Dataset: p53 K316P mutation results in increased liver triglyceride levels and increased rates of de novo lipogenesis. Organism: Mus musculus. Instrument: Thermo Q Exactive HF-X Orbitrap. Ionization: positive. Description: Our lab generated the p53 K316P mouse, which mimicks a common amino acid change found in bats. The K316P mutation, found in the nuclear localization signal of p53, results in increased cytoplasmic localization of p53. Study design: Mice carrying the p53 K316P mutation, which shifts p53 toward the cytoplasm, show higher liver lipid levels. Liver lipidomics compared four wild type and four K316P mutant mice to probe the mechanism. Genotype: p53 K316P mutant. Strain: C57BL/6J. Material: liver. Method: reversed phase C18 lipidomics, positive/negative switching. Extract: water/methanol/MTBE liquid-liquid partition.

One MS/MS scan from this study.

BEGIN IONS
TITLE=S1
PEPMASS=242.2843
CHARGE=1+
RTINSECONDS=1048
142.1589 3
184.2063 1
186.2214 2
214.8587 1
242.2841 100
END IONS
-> [M]+ of C16H36N; probably Tetrabutylammonium, CCCC[N+](CCCC)(CCCC)CCCC or a near isomer.
Peaks: 242.2841: C16H36N+ precursor; 186.2214: C12H28N+ loss of C4H8; 184.2063: C12H26N+ loss of C4H10; 142.1589: C9H20N+
Chance of each structure for C16H36N [M]+: Tetrabutylammonium, CCCC[N+](CCCC)(CCCC)CCCC 0.45; something else 0.55
